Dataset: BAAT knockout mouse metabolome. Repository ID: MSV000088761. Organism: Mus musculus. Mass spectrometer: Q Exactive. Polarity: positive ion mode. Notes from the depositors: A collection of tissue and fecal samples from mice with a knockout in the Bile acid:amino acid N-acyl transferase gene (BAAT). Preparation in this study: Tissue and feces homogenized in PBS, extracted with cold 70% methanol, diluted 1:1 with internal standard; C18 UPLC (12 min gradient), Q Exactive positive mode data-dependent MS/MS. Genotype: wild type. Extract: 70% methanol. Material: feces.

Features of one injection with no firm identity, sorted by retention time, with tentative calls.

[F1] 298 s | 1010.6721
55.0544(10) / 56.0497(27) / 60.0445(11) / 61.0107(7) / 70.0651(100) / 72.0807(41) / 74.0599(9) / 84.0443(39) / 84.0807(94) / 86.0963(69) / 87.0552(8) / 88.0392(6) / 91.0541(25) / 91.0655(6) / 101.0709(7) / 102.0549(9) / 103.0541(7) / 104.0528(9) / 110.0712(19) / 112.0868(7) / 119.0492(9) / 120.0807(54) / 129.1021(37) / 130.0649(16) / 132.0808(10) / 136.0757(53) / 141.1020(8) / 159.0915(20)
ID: By mass alone: 159.0915 C10H11N2+, 141.1020 C7H13N2O+, 136.0757 C8H10NO+, 132.0808 C9H10N+, 130.0649 C9H8N+, 129.1021 C6H13N2O+, 120.0807 C8H10N+, 112.0868 C5H10N3+, 110.0712 C5H8N3+, 103.0541 C8H7+, 102.0549 C4H8NO2+, 101.0709 C4H9N2O+, 91.0541 C7H7+, 88.0392 C3H6NO2+, 87.0552 C3H7N2O+, 86.0963 C5H12N+, 84.0807 C5H10N+, 84.0443 C4H6NO+, 74.0599 C3H8NO+, 72.0807 C4H10N+, 70.0651 C4H8N+, 60.0445 C2H6NO+, 56.0497 C3H6N+, 55.0544 C4H7+. Often a marker: 159.0915 (tryptophan immonium), 136.0757 (tyrosine immonium), 130.0649 (indole methylene); isomers are possible. Formula: undetermined. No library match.

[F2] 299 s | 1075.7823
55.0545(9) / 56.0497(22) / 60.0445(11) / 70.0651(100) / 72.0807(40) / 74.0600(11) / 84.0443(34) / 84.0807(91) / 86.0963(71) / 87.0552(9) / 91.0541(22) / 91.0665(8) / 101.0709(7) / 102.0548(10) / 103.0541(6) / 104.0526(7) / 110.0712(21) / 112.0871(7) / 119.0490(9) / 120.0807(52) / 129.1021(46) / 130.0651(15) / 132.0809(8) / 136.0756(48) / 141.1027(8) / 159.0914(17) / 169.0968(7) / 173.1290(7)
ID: By mass alone: 169.0968 C8H13N2O2+, 159.0914 C10H11N2+, 141.1027 C7H13N2O+, 136.0756 C8H10NO+, 132.0809 C9H10N+, 130.0651 C9H8N+, 129.1021 C6H13N2O+, 120.0807 C8H10N+, 110.0712 C5H8N3+, 103.0541 C8H7+, 102.0548 C4H8NO2+, 101.0709 C4H9N2O+, 91.0541 C7H7+, 87.0552 C3H7N2O+, 86.0963 C5H12N+, 84.0807 C5H10N+, 84.0443 C4H6NO+, 74.0600 C3H8NO+, 72.0807 C4H10N+, 70.0651 C4H8N+, 60.0445 C2H6NO+, 56.0497 C3H6N+, 55.0545 C4H7+. Often a marker: 159.0914 (tryptophan immonium), 136.0756 (tyrosine immonium), 120.0807 (phenylalanine immonium); isomers are possible. Formula: undetermined. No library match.

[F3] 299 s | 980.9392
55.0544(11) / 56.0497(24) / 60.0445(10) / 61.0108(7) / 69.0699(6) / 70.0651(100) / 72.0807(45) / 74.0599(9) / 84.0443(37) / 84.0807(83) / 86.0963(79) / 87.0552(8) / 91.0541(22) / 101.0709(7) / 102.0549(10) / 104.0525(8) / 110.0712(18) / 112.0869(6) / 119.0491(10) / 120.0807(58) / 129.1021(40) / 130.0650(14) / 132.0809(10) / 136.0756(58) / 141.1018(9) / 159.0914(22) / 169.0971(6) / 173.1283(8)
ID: By mass alone: 173.1283 C8H17N2O2+, 169.0971 C8H13N2O2+, 159.0914 C10H11N2+, 141.1018 C7H13N2O+, 136.0756 C8H10NO+, 132.0809 C9H10N+, 130.0650 C9H8N+, 129.1021 C6H13N2O+, 120.0807 C8H10N+, 112.0869 C5H10N3+, 110.0712 C5H8N3+, 102.0549 C4H8NO2+, 101.0709 C4H9N2O+, 91.0541 C7H7+, 87.0552 C3H7N2O+, 86.0963 C5H12N+, 84.0807 C5H10N+, 84.0443 C4H6NO+, 74.0599 C3H8NO+, 72.0807 C4H10N+, 70.0651 C4H8N+, 69.0699 C5H9+, 60.0445 C2H6NO+, 56.0497 C3H6N+, 55.0544 C4H7+. Often a marker: 159.0914 (tryptophan immonium), 136.0756 (tyrosine immonium), 120.0807 (phenylalanine immonium); isomers are possible. Formula: undetermined. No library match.

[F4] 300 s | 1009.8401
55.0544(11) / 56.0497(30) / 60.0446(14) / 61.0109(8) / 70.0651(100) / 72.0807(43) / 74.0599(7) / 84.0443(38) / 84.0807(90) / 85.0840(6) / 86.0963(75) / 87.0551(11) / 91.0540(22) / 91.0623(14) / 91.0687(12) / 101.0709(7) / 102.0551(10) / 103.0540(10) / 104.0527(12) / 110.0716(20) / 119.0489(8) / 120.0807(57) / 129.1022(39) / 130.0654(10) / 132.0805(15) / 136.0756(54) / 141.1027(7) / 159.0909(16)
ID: By mass alone: 159.0909 C10H11N2+, 141.1027 C7H13N2O+, 136.0756 C8H10NO+, 132.0805 C9H10N+, 130.0654 C9H8N+, 129.1022 C6H13N2O+, 120.0807 C8H10N+, 103.0540 C8H7+, 102.0551 C4H8NO2+, 101.0709 C4H9N2O+, 91.0540 C7H7+, 87.0551 C3H7N2O+, 86.0963 C5H12N+, 84.0807 C5H10N+, 84.0443 C4H6NO+, 74.0599 C3H8NO+, 72.0807 C4H10N+, 70.0651 C4H8N+, 60.0446 C2H6NO+, 56.0497 C3H6N+, 55.0544 C4H7+. Often a marker: 159.0909 (tryptophan immonium), 136.0756 (tyrosine immonium), 120.0807 (phenylalanine immonium); isomers are possible. Formula: undetermined. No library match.

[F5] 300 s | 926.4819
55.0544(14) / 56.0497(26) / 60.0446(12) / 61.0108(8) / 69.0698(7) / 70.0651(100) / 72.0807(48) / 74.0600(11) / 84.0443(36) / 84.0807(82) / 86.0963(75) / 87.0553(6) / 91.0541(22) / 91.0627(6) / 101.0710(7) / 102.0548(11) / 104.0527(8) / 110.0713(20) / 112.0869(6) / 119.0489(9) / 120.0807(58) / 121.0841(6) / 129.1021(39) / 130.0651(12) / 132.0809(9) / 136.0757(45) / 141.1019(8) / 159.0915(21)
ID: By mass alone: 159.0915 C10H11N2+, 141.1019 C7H13N2O+, 136.0757 C8H10NO+, 132.0809 C9H10N+, 130.0651 C9H8N+, 129.1021 C6H13N2O+, 120.0807 C8H10N+, 112.0869 C5H10N3+, 110.0713 C5H8N3+, 102.0548 C4H8NO2+, 101.0710 C4H9N2O+, 91.0541 C7H7+, 87.0553 C3H7N2O+, 86.0963 C5H12N+, 84.0807 C5H10N+, 84.0443 C4H6NO+, 74.0600 C3H8NO+, 72.0807 C4H10N+, 70.0651 C4H8N+, 69.0698 C5H9+, 60.0446 C2H6NO+, 56.0497 C3H6N+, 55.0544 C4H7+. Often a marker: 159.0915 (tryptophan immonium), 136.0757 (tyrosine immonium), 120.0807 (phenylalanine immonium); isomers are possible. Formula: undetermined. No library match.

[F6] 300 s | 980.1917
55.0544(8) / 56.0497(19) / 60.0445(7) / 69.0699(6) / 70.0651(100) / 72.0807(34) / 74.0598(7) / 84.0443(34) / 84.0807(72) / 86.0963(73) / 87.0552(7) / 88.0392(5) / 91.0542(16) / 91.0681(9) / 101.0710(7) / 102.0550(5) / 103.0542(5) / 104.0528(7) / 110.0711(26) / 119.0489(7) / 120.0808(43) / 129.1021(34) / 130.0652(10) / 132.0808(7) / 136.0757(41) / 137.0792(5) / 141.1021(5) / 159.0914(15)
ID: By mass alone: 159.0914 C10H11N2+, 136.0757 C8H10NO+, 132.0808 C9H10N+, 130.0652 C9H8N+, 129.1021 C6H13N2O+, 120.0808 C8H10N+, 110.0711 C5H8N3+, 103.0542 C8H7+, 102.0550 C4H8NO2+, 101.0710 C4H9N2O+, 91.0542 C7H7+, 88.0392 C3H6NO2+, 87.0552 C3H7N2O+, 86.0963 C5H12N+, 84.0807 C5H10N+, 84.0443 C4H6NO+, 74.0598 C3H8NO+, 72.0807 C4H10N+, 70.0651 C4H8N+, 69.0699 C5H9+, 60.0445 C2H6NO+, 56.0497 C3H6N+, 55.0544 C4H7+. Often a marker: 159.0914 (tryptophan immonium), 136.0757 (tyrosine immonium), 120.0808 (phenylalanine immonium); isomers are possible. Formula: undetermined. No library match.

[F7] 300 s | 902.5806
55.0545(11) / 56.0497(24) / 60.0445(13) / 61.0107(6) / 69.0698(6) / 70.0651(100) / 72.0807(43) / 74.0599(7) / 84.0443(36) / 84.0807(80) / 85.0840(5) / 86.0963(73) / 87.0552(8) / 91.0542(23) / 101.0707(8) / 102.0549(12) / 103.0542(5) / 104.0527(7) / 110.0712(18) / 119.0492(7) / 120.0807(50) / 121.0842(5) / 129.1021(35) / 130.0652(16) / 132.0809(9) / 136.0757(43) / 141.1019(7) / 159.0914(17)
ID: By mass alone: 159.0914 C10H11N2+, 141.1019 C7H13N2O+, 136.0757 C8H10NO+, 132.0809 C9H10N+, 130.0652 C9H8N+, 129.1021 C6H13N2O+, 120.0807 C8H10N+, 110.0712 C5H8N3+, 103.0542 C8H7+, 102.0549 C4H8NO2+, 101.0707 C4H9N2O+, 91.0542 C7H7+, 87.0552 C3H7N2O+, 86.0963 C5H12N+, 84.0807 C5H10N+, 84.0443 C4H6NO+, 74.0599 C3H8NO+, 72.0807 C4H10N+, 70.0651 C4H8N+, 69.0698 C5H9+, 60.0445 C2H6NO+, 56.0497 C3H6N+, 55.0545 C4H7+. Often a marker: 159.0914 (tryptophan immonium), 136.0757 (tyrosine immonium), 130.0652 (indole methylene); isomers are possible. Formula: undetermined. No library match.

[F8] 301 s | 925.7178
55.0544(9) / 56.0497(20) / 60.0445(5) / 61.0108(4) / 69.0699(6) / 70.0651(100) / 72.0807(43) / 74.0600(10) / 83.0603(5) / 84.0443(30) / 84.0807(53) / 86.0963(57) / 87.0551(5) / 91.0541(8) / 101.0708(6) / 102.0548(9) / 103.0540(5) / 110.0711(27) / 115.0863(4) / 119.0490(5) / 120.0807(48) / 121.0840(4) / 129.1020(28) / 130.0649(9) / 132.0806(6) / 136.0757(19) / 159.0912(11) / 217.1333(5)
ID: By mass alone: 159.0912 C10H11N2+, 136.0757 C8H10NO+, 132.0806 C9H10N+, 130.0649 C9H8N+, 129.1020 C6H13N2O+, 120.0807 C8H10N+, 110.0711 C5H8N3+, 102.0548 C4H8NO2+, 101.0708 C4H9N2O+, 91.0541 C7H7+, 86.0963 C5H12N+, 84.0807 C5H10N+, 84.0443 C4H6NO+, 74.0600 C3H8NO+, 72.0807 C4H10N+, 70.0651 C4H8N+, 69.0699 C5H9+, 60.0445 C2H6NO+, 56.0497 C3H6N+, 55.0544 C4H7+. Often a marker: 136.0757 (tyrosine immonium), 120.0807 (phenylalanine immonium), 110.0711 (histidine immonium); isomers are possible. Formula: undetermined. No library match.
